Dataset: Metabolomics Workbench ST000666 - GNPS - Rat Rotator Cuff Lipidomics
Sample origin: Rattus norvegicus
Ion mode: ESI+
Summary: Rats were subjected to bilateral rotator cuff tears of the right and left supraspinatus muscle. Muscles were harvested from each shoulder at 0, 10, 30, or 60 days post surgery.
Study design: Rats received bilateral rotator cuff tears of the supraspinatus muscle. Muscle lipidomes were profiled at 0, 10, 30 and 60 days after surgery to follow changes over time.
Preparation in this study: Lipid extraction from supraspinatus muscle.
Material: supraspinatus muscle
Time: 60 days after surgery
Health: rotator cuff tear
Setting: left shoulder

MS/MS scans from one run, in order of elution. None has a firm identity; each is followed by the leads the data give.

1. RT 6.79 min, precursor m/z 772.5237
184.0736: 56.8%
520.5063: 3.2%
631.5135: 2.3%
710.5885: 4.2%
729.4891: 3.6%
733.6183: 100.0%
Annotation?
Ion formula probably C45H75NO7P+.

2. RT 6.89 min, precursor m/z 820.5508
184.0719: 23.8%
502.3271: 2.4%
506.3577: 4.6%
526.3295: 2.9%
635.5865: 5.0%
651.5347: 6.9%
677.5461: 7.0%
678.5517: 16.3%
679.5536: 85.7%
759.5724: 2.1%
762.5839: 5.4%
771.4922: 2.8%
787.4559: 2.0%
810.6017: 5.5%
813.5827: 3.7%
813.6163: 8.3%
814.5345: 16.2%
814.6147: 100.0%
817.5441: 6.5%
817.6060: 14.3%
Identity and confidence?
Ion formula probably C46H79NO9P+. This scan alone may not settle the call.

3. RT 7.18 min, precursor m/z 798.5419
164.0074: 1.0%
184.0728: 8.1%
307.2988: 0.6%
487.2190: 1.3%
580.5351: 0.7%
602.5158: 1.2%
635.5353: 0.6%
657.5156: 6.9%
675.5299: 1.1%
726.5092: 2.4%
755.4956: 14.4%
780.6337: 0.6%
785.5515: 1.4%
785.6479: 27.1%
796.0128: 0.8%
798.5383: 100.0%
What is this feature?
Ion formula probably C47H77NO7P+. This scan alone may not settle the call.

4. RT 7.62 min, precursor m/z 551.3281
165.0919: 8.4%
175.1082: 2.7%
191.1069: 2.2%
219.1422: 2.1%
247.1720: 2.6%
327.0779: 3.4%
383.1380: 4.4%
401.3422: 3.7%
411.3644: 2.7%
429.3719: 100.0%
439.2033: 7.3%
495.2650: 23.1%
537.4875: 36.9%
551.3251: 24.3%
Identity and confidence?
Ion formula probably C34H48O4P+. This scan alone may not settle the call. Much of the strong signal is not assigned to this ion.

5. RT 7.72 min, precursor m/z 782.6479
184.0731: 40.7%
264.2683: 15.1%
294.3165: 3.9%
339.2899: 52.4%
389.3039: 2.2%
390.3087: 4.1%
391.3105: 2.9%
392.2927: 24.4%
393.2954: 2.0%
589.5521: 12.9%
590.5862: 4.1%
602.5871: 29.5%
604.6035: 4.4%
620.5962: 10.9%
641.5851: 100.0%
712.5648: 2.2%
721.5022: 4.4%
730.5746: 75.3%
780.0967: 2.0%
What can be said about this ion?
Precursor loses C6H10O5 to 620.5962, C6H12O6 to 602.5871. No formula scored well. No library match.

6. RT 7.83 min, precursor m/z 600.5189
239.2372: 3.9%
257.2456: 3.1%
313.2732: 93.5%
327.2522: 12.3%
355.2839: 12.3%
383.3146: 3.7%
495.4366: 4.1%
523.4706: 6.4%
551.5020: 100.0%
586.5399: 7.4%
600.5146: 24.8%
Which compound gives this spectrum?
Composition C35H70NO6+; not identified further. Likely class: Glycerolipids. Estimated probability 0.97.
Peak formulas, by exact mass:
  313.2732: C19H37O3+
  327.2522: C19H35O4+
  355.2839: C21H39O4+
  523.4706: C33H63O4+
  600.5146: precursor

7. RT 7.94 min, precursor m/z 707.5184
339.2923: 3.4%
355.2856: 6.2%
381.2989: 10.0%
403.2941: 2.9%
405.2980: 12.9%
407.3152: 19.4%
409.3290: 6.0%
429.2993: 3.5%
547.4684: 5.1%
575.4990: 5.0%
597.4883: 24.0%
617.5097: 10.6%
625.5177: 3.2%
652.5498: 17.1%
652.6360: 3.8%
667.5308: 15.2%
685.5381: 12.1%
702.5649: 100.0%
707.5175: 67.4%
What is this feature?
Ion formula probably C43H72NaO6+. This ion alone may not settle the call.

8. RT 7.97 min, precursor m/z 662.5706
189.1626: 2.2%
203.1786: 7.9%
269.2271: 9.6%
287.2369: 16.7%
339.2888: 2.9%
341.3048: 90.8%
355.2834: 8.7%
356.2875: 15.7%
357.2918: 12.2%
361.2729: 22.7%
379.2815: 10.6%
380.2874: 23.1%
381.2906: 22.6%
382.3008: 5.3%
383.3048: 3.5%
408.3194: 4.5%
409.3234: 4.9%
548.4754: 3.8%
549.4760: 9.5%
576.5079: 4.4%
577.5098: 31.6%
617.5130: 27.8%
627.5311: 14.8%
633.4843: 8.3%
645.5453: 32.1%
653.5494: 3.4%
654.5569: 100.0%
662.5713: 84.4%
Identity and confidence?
Ion formula probably C41H76NO5+. Likely class: Glycerolipids. Estimated probability 0.87.
Peak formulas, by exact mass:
  203.1786: C15H23+
  269.2271: C20H29+
  287.2369: C20H31O+
  341.3048: C21H41O3+
  355.2834: C21H39O4+
  361.2729: C23H37O3+
  577.5098: C36H67NO4+•
  617.5130: C39H69O5+
  627.5311: C41H71O4+
  645.5453: C41H73O5+
  662.5713: precursor

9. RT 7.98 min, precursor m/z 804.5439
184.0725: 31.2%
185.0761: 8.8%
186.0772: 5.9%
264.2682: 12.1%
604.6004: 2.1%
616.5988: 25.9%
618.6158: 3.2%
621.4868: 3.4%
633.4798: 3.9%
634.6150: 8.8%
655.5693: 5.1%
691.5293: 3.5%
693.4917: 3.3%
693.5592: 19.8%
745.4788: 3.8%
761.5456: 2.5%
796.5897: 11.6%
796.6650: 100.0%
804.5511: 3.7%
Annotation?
Ion formula probably C44H80NNaO8P+. This scan alone may not settle the call.

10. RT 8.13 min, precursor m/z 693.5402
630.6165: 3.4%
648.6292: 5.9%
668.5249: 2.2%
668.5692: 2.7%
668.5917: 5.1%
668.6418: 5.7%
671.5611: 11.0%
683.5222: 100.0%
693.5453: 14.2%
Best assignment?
Composition C43H74NaO5+; not identified further. This ion alone may not settle the call. Much of the strong signal is not assigned to this ion.

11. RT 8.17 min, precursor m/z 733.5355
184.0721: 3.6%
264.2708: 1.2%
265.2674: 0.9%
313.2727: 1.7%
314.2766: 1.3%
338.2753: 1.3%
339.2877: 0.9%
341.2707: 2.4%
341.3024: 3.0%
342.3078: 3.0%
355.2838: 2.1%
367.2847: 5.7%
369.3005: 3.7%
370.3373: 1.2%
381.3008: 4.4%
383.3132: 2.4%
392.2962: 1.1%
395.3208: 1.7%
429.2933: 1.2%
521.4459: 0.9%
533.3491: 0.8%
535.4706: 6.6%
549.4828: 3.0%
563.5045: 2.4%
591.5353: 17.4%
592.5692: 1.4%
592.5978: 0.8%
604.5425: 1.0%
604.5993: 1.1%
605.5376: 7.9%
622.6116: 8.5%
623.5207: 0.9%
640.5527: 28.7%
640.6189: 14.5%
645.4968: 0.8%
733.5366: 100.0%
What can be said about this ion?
Ion formula probably C40H78O9P+.
Peak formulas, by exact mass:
  184.0721: C9H12O4+•
  313.2727: C19H37O3+
  341.2707: C20H37O4+
  355.2838: C21H39O4+
  367.2847: C22H39O4+
  369.3005: C22H41O4+
  381.3008: C23H41O4+
  383.3132: C23H43O4+
  535.4706: C34H63O4+
  563.5045: C36H67O4+
  591.5353: C38H71O4+
  733.5366: precursor

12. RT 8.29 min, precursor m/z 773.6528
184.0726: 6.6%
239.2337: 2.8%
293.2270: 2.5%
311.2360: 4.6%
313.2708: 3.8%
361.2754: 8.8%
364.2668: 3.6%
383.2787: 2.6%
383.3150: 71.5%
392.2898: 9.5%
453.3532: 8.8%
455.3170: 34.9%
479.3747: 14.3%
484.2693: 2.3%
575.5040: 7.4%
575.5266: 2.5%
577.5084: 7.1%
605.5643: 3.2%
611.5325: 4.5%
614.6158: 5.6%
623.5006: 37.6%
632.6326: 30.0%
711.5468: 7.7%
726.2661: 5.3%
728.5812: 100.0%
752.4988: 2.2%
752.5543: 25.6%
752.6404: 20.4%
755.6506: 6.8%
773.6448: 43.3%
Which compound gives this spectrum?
Ion formula probably C44H90N2O6P+.

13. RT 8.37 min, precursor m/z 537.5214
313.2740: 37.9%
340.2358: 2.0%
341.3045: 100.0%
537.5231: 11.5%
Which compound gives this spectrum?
Candidate ion formulas, none certain: C35H69O3+ (score 0.79, explains 73%). The first would be C35H68O3 as [M+H]+. Under C35H69O3+: main product ions: 341.3045 C21H41O3+, 313.2740 C19H37O3+. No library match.

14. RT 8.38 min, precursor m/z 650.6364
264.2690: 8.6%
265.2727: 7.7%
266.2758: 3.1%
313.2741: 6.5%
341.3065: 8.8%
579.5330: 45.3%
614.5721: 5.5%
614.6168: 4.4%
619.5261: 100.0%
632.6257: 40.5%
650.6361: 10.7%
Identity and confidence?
Likely inorganic or metal-containing ion. Estimated probability 0.80.

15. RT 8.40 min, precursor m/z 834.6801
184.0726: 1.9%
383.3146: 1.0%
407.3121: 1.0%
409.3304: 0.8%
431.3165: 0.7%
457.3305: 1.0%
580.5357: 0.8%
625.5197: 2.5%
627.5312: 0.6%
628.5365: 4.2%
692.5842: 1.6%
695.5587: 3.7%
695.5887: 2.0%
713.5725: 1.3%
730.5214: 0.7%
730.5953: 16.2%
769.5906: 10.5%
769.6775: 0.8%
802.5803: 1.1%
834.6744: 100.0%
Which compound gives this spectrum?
Probably HexCer 42:1;O2, C48H93NO8, as [M+Na]+. This ion alone may not settle the call. Estimated probability 0.90.
Peak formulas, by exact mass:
  407.3121: C23H44NaO4+
  834.6744: precursor

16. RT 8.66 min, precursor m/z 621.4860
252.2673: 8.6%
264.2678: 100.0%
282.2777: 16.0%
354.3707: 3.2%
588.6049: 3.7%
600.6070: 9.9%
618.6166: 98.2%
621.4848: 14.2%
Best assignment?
Ion formula probably C39H66NaO4+. This ion alone may not settle the call. Much of the strong signal is not assigned to this ion.
